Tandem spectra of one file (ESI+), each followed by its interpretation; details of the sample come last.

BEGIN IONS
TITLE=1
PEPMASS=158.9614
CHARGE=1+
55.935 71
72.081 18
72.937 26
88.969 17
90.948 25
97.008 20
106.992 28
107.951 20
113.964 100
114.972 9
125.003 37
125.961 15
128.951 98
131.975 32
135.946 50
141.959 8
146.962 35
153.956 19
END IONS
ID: Likely inorganic or metal-containing ion. (p = 0.80). Elutes at 3 s.

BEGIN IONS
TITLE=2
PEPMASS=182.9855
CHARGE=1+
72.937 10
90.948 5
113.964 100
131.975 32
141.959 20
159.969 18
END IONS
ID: Likely inorganic or metal-containing ion. (p = 0.80). Elutes at 4 s.

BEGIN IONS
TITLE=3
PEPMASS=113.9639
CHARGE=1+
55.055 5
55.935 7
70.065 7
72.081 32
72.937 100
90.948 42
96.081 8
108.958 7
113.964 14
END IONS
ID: Likely iron adduct ion: FeC2H4NO+. A better scan would help confirm this. (p = 0.95). Elutes at 4 s.

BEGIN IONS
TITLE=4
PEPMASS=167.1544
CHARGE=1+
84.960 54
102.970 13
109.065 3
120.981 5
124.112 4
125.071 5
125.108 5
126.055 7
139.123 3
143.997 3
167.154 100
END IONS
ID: Best ion formula, uncertain: C10H19N2+. This spectrum alone may not be enough to confirm it. Elutes at 4 s.

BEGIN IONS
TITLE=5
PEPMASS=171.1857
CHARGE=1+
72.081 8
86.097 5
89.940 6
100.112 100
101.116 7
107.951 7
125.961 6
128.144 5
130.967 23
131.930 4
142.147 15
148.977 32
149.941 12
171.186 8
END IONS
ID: Likely formula C10H22N2 ([M+H]+, ion C10H23N2+). (p = 0.87). Elutes at 4 s.
Fragment ions: 171.186 C10H23N2+ (precursor); 128.144 C8H18N+ loss of C2H5N; 100.112 C6H14N+ loss of C4H9N; 86.097 C5H12N+ loss of C5H11N; 72.081 C4H10N+ loss of C6H13N
Possible structures for C10H22N2 [M+H]+ (probability): N,N,N',N'-tetraethylethene-1,2-diamine, CCN(C=CN(CC)CC)CC, p=0.17; something else, p=0.83

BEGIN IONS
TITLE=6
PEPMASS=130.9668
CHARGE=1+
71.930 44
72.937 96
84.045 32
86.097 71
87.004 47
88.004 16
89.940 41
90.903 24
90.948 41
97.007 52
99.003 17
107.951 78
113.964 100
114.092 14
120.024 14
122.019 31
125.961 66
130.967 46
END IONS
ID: Likely iron adduct ion: FeC2H5NO2+. (p = 0.97). Elutes at 5 s.

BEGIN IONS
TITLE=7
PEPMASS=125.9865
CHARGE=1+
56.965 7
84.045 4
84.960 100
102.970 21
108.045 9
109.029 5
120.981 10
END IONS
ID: Likely calcium adduct ion: CaC3H4NO2+. (p = 0.65). Elutes at 5 s.

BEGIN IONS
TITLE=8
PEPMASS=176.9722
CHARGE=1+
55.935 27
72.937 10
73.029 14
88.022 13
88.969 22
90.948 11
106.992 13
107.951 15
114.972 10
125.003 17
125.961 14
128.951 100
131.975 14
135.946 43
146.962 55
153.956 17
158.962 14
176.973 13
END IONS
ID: Likely inorganic or metal-containing ion. (p = 0.80). Elutes at 5 s.

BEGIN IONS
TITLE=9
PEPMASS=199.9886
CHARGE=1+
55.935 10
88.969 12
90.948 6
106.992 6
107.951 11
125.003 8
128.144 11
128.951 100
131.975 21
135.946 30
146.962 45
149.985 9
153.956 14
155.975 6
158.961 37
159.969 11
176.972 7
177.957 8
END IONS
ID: Likely inorganic or metal-containing ion. (p = 0.80). Elutes at 5 s.

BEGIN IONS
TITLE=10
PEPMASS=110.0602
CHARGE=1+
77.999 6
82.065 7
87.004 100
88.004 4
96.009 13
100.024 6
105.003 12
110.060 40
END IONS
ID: The ion is C6H8NO+. A better scan would help confirm this. Much of the strong signal is not assigned to this ion. Elutes at 6 s.

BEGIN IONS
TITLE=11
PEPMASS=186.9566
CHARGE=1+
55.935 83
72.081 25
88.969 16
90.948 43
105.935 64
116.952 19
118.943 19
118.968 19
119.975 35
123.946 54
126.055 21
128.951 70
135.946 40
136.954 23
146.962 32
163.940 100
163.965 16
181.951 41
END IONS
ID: Likely inorganic or metal-containing ion. (p = 0.80). Elutes at 6 s.

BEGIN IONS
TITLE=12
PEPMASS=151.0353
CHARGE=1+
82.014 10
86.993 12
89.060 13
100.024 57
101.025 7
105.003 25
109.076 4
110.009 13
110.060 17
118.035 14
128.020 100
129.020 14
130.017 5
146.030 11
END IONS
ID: Likely magnesium adduct ion: MgC5H7N2O2+. (p = 0.79). Elutes at 6 s.

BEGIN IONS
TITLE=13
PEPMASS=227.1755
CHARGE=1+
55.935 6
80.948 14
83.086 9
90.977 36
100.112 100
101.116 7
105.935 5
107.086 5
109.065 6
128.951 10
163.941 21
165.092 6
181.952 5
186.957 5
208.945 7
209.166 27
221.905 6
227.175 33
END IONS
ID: Best ion formula, uncertain: C12H23N2O2+. (p = 0.81). Elutes at 7 s.
Fragment ions: 227.175 C12H23N2O2+ (precursor); 209.166 C12H21N2O+ loss of H2O; 109.065 C7H9O+; 107.086 C8H11+; 100.112 C6H14N+; 83.086 C6H11+
Possible structures for C12H22N2O2 [M+H]+ (probability): 1,8-diazacyclotetradecane-2,7-dione, O=C1CCCCC(=O)NCCCCCCN1, p=0.24; something else, p=0.76

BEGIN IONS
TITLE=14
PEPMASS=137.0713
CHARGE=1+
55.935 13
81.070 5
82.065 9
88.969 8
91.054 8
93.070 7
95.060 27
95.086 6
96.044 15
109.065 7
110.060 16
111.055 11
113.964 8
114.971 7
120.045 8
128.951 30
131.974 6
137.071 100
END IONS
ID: The ion is C7H9N2O+. Elutes at 8 s.

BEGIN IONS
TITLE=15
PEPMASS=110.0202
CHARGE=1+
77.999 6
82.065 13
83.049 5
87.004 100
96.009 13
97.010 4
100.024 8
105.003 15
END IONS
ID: Likely magnesium adduct ion: MgC2H4N3O+. (p = 0.91). Elutes at 9 s.

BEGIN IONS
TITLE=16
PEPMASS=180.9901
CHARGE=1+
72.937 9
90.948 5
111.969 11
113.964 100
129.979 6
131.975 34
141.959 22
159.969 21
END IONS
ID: Likely inorganic or metal-containing ion. (p = 0.80). Elutes at 9 s.

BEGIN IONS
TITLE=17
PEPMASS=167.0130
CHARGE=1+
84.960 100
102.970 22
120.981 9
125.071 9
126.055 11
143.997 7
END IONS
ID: Likely inorganic or metal-containing ion. (p = 0.80). Elutes at 10 s.

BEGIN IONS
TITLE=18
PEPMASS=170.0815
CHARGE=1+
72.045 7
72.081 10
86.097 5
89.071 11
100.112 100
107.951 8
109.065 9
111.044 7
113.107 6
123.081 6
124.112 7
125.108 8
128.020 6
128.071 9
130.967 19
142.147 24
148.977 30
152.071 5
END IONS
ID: The ion is C8H12NO3+. A better scan would help confirm this. Much of the strong signal is not assigned to this ion. Elutes at 12 s.

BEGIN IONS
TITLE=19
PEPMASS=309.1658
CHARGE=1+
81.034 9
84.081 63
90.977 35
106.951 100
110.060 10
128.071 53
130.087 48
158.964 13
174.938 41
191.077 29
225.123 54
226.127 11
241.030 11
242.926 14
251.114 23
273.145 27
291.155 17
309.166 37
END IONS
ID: The ion is C12H25N2O7+. (p = 1.00). Elutes at 13 s.
Fragment ions: 309.166 C12H25N2O7+ (precursor); 291.155 C12H23N2O6+ loss of H2O; 273.145 C12H21N2O5+ loss of 2 H2O; 251.114 C10H19O7+ loss of C2H6N2; 225.123 C11H17N2O3+ loss of CH8O4; 130.087 C6H12NO2+; 128.071 C6H10NO2+; 110.060 C6H8NO+; 84.081 C5H10N+; 81.034 C5H5O+

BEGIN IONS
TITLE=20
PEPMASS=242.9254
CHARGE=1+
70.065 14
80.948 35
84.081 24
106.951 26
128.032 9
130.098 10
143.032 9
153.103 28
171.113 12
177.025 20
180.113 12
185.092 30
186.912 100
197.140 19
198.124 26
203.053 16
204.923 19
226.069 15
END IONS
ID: No confident match or formula. Elutes at 13 s.

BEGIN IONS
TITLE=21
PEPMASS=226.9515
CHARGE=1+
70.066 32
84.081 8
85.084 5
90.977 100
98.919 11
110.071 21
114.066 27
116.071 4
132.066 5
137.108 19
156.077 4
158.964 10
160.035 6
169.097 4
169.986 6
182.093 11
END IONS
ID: Likely salt cluster ion: C3HO4F3Na3+. (p = 0.97). Elutes at 14 s.

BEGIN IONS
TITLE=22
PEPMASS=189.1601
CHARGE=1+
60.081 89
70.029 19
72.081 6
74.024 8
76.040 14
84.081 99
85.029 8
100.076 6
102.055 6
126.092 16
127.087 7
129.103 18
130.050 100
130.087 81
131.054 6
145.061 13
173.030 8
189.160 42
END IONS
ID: The ion is C9H21N2O2+. (p = 1.00). Elutes at 14 s.
Fragment ions: 189.160 C9H21N2O2+ (precursor); 130.087 C6H12NO2+ loss of C3H9N; 129.103 C6H13N2O+ loss of C3H8O; 127.087 C6H11N2O+ loss of C3H10O; 126.092 C7H12NO+ loss of C2H9NO; 102.055 C4H8NO2+ loss of C5H13N; 100.076 C5H10NO+ loss of C4H11NO; 85.029 C4H5O2+; 84.081 C5H10N+; 76.040 C2H6NO2+; 74.024 C2H4NO2+; 72.081 C4H10N+; 70.029 C3H4NO+; 60.081 C3H10N+

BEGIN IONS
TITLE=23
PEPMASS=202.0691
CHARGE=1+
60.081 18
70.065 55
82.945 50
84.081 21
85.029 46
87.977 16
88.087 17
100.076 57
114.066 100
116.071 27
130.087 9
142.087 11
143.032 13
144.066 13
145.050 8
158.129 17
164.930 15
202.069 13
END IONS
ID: Likely formula C6H13NO5 ([M+Na]+, ion C6H13NNaO5+). Class: Organooxygen compounds. A better scan would help confirm this. (p = 0.92). Elutes at 14 s.
Fragment ions: 202.069 C6H13NNaO5+ (precursor); 145.050 C6H9O4+ loss of H4NNaO; 144.066 C6H10NO3+ loss of H3NaO2; 143.032 C4H8NaO4+ loss of C2H5NO; 100.076 C5H10NO+; 85.029 C4H5O2+; 84.081 C5H10N+; 70.065 C4H8N+; 60.081 C3H10N+

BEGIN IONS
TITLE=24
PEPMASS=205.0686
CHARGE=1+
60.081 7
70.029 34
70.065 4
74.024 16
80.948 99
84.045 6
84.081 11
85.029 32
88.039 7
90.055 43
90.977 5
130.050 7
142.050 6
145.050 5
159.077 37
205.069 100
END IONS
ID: Fragments with one fitting formula: 159.077 C6H11N2O3+, 130.050 C5H8NO3+, 88.039 C3H6NO2+, 84.081 C5H10N+, 84.045 C4H6NO+, 74.024 C2H4NO2+, 70.029 C3H4NO+. Elutes at 15 s.

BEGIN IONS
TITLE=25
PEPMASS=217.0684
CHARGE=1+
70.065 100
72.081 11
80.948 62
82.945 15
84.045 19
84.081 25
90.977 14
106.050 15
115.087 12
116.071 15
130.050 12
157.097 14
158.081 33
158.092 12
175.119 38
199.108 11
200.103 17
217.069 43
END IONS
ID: Fragments with one fitting formula: 106.050 C3H8NO3+, 84.045 C4H6NO+, 70.065 C4H8N+. Elutes at 15 s.

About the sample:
Sample origin: Mus musculus
Instrument: Q Exactive
Treatment: mono-colonized with Prevotella disiens
Material: feces
Study: Mono-Colonized GF Reporter Mice
Tags: Germ-free, Mouse
